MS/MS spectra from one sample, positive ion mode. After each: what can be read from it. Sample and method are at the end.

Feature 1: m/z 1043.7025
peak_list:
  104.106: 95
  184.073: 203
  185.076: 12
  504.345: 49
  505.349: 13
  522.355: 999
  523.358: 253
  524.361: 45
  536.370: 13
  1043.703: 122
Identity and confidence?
The ion is C52H105N2O14P2+. Some main peaks are unassigned, so the spectrum may be mixed. Observed at 6.7 min.

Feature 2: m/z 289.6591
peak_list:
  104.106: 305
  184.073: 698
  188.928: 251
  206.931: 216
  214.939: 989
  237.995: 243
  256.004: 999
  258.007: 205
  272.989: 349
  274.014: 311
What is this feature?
No confident match or formula. Observed at 6.7 min.

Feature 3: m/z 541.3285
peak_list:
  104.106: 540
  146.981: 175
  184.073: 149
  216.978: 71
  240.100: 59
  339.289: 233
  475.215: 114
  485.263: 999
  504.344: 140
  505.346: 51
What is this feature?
Losses from the precursor: C4H8 to 485.263. Low-mass fragments fit 104.106 C5H14NO+. Observed at 6.7 min.

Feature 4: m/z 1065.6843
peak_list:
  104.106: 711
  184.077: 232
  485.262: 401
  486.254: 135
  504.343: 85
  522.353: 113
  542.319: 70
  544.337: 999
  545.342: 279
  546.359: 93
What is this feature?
The ion is C52H104N2NaO14P2+. Likely class: Glycerophospholipids. Observed at 6.8 min.
Annotated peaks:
- 104.106: C5H14NO+

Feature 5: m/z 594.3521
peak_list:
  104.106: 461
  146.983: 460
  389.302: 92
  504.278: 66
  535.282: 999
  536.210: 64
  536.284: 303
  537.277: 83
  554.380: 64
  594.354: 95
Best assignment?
Ion formula probably C30H54NNaO7P+. Observed at 6.8 min.

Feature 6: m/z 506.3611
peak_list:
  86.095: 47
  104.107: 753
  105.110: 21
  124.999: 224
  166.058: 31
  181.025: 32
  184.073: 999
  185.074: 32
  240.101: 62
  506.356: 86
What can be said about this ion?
Tentatively the lipid LPC O-18:2 (C26H52NO6P, [M+H]+). Observed at 6.9 min.
Annotated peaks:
- 86.095: C5H12N+
- 104.107: C5H14NO+
- 124.999: C2H6O4P+
- 184.073: C5H15NO4P+
- 506.356: precursor

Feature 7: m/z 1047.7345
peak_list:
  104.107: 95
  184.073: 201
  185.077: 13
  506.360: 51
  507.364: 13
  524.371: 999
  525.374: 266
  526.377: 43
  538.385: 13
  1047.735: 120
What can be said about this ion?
The ion is C52H109N2O14P2+. Some main peaks are unassigned, so the spectrum may be mixed. Observed at 7.2 min.

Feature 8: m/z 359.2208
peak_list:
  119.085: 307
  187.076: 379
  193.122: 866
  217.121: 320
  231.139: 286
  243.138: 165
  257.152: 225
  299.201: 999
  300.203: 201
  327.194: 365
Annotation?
Ion C22H31O4+, likely [M+H]+ of C22H30O4; structure open. Observed at 7.3 min.
Annotated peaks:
- 119.085: C9H11+
- 193.122: C12H17O2+ (loss of C10H14O2)
- 217.121: C14H17O2+ (loss of C8H14O2)
- 243.138: C16H19O2+ (loss of C6H12O2)
- 257.152: C17H21O2+ (loss of C5H10O2)
- 299.201: C20H27O2+ (loss of C2H4O2)
- 327.194: C21H27O3+ (loss of CH4O)
Structure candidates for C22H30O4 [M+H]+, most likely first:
- CCCCCc1cc(O)c2c(c1)OC(C)(C)C1=CCCC(C(=O)OC)C12: 10%
- CCCCCc1cc(O)c2c(c1)OC(C)(C)C1CCC(C(=O)OC)=CC21 (in silico): 10%
- C=C(C(=O)OC)C1CCC(C)=CC1c1c(O)cc(CCCCC)cc1O: 7%
- something else: 73%

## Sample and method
Organism: Homo sapiens
MS platform: maXis
Material: plasma
Study: S aureus infection biomarkers
